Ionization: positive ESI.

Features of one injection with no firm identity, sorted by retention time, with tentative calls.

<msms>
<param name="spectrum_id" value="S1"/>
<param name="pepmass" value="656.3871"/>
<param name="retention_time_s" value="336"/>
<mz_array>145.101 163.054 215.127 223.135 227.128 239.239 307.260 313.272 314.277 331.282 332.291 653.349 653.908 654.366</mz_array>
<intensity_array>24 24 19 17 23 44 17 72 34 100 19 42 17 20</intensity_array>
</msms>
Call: Small ions: 145.101 C11H13+.

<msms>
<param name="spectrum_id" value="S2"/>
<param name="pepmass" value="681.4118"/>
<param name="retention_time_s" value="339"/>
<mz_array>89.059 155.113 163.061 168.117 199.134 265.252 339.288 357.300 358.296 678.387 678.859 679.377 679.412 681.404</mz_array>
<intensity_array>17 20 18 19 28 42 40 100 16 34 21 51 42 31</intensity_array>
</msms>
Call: Small ions: 89.059 C4H9O2+.

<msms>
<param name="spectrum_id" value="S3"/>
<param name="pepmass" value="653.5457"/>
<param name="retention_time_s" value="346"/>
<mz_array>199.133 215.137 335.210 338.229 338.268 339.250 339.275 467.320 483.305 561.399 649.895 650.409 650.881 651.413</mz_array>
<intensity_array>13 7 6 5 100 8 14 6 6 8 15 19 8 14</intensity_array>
<label>"C11H19O3+" "C8H20N2NaO3+" "" "C17H33NNaO4+" "" "C18H36NaO4+" "" "" "" "" "" "" "" ""</label>
</msms>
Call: Tentatively N,N-bis(2-hydroxyethyl)tetradecanamide, CCCCCCCCCCCCCC(=O)N(CCO)CCO or a related isomer (C18H37NO3, [2M+Na]+). This ion alone may not settle the call. Estimated probability 0.64.

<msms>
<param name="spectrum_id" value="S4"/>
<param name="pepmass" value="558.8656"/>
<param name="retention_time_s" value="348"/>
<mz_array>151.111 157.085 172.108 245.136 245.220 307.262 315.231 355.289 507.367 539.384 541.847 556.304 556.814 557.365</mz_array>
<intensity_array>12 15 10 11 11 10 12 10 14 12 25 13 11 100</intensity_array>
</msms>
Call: Small ions: 172.108 C7H14N3O2+.

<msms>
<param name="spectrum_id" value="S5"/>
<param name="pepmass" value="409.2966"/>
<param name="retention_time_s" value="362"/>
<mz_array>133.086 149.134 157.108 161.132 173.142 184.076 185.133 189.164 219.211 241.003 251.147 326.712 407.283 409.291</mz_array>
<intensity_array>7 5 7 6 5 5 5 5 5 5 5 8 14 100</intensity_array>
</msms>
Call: Small ions: 161.132 C12H17+, 157.108 C6H13N4O+, 133.086 C6H13O3+.

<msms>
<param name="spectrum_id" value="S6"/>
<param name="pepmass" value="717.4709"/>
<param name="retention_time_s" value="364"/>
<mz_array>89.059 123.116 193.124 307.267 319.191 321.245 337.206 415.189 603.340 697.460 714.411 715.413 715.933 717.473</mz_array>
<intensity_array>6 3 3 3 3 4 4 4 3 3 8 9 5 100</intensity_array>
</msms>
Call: Small ions: 123.116 C9H15+, 89.059 C4H9O2+.

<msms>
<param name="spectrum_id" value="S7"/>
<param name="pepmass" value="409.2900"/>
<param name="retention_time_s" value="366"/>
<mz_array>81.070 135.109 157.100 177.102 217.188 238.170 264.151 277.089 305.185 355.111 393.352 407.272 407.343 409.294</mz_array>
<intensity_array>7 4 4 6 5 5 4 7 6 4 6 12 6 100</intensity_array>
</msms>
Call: Small ions: 81.070 C6H9+.

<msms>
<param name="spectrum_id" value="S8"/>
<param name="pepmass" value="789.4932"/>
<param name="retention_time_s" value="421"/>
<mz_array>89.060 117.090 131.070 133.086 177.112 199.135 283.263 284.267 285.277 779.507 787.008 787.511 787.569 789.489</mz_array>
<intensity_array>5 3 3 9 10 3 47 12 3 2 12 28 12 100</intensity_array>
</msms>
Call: Small ions: 133.086 C6H13O3+, 131.070 C6H11O3+, 89.060 C4H9O2+.
